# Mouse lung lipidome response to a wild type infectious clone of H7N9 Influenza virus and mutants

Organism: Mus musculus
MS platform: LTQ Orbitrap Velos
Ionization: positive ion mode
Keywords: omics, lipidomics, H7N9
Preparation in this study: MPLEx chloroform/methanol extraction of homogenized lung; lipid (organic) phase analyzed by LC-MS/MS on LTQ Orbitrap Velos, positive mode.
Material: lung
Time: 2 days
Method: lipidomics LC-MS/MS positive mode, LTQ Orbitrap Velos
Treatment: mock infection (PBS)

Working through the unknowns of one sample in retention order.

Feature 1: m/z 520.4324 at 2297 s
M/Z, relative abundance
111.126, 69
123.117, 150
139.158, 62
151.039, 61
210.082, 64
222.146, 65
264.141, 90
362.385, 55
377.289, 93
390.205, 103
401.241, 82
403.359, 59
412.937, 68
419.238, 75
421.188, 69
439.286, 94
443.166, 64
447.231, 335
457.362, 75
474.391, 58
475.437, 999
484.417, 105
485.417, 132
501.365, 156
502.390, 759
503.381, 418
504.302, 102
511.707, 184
Ion formula probably C32H58NO4+. Much of the strong signal is not assigned to this ion.

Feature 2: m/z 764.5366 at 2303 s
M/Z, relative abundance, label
184.031, 105, 
198.899, 276, 
318.021, 34, 
374.187, 25, 
480.539, 28, 
484.669, 26, 
509.338, 121, 
511.374, 50, C26H56O7P+
577.601, 32, 
578.609, 70, 
579.583, 999, 
592.550, 69, 
595.623, 26, 
605.900, 22, 
611.628, 63, 
621.747, 32, 
623.621, 339, 
625.431, 40, 
666.604, 36, 
677.463, 34, 
688.996, 28, 
691.599, 86, 
701.636, 42, 
708.494, 31, 
719.698, 65, 
728.364, 21, 
746.609, 157, 
747.626, 138, 
A weak lead: PS 34:0, C40H78NO10P, [M+H]+. This scan alone may not settle the call. Confidence 0.69.

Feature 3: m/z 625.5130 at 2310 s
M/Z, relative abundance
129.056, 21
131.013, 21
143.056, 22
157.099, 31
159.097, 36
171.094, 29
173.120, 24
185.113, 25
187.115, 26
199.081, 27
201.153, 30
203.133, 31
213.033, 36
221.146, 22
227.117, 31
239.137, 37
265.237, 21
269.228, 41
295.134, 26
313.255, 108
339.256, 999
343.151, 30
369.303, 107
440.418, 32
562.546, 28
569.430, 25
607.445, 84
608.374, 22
Ion formula C41H69O4+; adduct and structure open. This scan alone may not settle the call.

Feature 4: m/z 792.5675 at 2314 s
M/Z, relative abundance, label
95.085, 62, C7H11+
97.101, 21, 
109.101, 51, C8H13+
121.100, 16, 
123.116, 38, 
135.116, 15, 
137.132, 23, 
175.147, 14, 
176.991, 17, 
184.072, 101, C5H15NO4P+
198.973, 819, 
199.976, 35, 
216.983, 65, 
239.235, 46, C16H31O+
263.235, 48, C18H31O+
301.209, 18, 
313.272, 80, C19H37O3+
325.208, 16, 
337.272, 79, C21H37O3+
461.201, 13, 
489.254, 16, 
513.256, 39, 
514.259, 19, 
535.237, 45, 
536.239, 29, 
575.500, 999, C37H67O4+
718.441, 23, 
774.468, 15, 
Ion formula probably C42H83NO10P+. Confidence 0.62.

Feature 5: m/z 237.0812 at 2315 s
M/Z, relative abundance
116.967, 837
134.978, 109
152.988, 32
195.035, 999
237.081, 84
Reads as calcium adduct ion (CaC8H21O3S+). Confidence 0.93.

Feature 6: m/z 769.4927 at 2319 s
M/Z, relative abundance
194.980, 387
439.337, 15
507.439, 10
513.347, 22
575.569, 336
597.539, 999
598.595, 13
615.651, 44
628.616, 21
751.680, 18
Ion formula probably C40H75NaO10P+. This scan alone may not settle the call.

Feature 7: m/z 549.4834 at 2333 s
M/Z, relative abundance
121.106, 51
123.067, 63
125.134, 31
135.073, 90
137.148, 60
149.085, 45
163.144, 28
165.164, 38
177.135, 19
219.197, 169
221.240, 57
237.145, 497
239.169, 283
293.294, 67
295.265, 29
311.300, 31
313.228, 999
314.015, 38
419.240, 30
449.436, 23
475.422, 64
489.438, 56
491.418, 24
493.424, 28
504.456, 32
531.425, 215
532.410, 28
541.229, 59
Ion formula C35H65O4+; adduct and structure open. This scan alone may not settle the call. Much of the strong signal is not assigned to this ion.

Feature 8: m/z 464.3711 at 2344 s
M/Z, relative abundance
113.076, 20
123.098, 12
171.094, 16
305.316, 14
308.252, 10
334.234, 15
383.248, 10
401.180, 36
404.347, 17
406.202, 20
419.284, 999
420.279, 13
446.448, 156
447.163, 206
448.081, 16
Ion formula probably C28H50NO4+. This scan alone may not settle the call. Much of the strong signal is not assigned to this ion.

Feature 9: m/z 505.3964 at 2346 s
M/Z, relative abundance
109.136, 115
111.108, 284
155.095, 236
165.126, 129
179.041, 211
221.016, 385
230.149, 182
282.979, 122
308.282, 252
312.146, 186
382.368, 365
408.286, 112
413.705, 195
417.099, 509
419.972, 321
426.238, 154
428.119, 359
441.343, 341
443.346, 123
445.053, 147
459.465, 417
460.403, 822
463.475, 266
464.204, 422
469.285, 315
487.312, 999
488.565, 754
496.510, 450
Ion formula probably C30H53N2O4+. This scan alone may not settle the call. Much of the strong signal is not assigned to this ion.

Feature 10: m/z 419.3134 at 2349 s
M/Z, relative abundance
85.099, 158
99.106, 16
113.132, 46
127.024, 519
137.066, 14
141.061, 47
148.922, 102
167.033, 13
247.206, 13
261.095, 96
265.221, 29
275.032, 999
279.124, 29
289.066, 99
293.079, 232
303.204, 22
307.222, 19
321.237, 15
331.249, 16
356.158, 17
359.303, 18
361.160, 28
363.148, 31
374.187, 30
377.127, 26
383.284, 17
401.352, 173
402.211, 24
Ion formula probably C26H43O4+. This scan alone may not settle the call. Much of the strong signal is not assigned to this ion.

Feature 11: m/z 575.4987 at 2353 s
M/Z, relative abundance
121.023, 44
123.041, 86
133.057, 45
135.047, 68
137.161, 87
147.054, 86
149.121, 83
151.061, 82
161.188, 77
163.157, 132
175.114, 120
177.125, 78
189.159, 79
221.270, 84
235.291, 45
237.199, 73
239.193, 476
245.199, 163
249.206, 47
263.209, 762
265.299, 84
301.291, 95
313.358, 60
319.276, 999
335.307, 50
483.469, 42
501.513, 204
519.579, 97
Ion formula C37H67O4+; adduct and structure open. This scan alone may not settle the call. Much of the strong signal is not assigned to this ion.

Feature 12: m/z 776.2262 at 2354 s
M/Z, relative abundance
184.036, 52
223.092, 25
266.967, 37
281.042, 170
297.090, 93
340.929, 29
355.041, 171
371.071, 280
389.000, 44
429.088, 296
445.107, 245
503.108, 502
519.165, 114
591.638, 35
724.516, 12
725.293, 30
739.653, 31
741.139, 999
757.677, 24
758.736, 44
Likely siloxane background ion. This scan alone may not settle the call. Confidence 0.93.

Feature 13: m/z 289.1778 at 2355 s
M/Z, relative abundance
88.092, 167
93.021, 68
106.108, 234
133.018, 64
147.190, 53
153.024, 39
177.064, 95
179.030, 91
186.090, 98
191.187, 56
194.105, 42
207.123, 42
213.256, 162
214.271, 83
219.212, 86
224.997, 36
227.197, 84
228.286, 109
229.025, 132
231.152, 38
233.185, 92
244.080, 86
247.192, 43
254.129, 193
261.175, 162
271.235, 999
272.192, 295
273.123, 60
Ion formula probably C18H25O3+. This scan alone may not settle the call. Much of the strong signal is not assigned to this ion.

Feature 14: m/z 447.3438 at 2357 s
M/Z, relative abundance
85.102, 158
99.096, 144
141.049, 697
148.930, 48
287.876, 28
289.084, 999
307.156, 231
Ion formula probably C28H47O4+. Much of the strong signal is not assigned to this ion.

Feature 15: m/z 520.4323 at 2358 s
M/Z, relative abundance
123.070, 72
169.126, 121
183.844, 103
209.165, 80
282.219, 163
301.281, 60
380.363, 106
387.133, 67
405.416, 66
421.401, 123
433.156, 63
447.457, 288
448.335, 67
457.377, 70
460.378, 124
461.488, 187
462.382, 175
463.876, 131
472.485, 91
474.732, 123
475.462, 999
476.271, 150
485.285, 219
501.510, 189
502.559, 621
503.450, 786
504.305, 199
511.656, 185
Ion formula probably C32H58NO4+. Much of the strong signal is not assigned to this ion.

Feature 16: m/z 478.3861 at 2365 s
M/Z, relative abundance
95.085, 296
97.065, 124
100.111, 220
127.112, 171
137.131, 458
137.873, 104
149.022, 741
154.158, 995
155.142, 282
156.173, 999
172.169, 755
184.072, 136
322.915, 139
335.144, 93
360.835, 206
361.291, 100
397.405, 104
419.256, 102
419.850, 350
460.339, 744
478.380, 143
Candidate ion formulas, none certain: C29H52NO4+ (65% of fragment height). If C29H52NO4+: main product ions: 172.169 C10H22NO+, 156.173 C10H22N+, 155.142 C10H19O+, 154.158 C10H20N+, 149.022 C8H5O3+, 137.131 C10H17+, 127.112 C8H15O+, 100.111 C6H14N+, 97.065 C6H9O+, 95.085 C7H11+.

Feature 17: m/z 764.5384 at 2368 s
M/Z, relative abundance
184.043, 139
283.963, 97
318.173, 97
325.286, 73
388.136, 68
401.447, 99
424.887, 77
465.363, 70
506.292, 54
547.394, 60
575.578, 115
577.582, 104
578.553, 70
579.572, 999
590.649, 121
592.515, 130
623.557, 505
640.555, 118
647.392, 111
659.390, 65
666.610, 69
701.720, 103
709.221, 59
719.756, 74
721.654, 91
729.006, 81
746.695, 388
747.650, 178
Ion formula probably C40H79NO10P+.

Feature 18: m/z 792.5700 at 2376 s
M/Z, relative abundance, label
95.085, 75, C7H11+
97.101, 15, 
109.101, 64, C8H13+
121.101, 19, 
123.116, 39, 
137.132, 23, 
163.147, 15, 
176.991, 19, 
184.072, 98, C5H15NO4P+
198.973, 950, 
199.976, 42, 
216.984, 66, 
239.236, 51, C16H31O+
263.235, 58, C18H31O+
301.210, 28, 
313.272, 87, C19H37O3+
325.210, 24, 
337.272, 94, C21H37O3+
461.200, 17, 
489.256, 17, 
511.237, 21, 
513.257, 57, 
514.258, 38, 
535.238, 51, 
536.238, 34, 
575.500, 999, C37H67O4+
717.440, 17, 
774.472, 20, 
Ion formula probably C42H83NO10P+. Confidence 0.62.

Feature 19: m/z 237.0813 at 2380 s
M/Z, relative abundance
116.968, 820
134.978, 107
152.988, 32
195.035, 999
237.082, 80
Reads as calcium adduct ion (CaC8H21O3S+). Confidence 0.93.
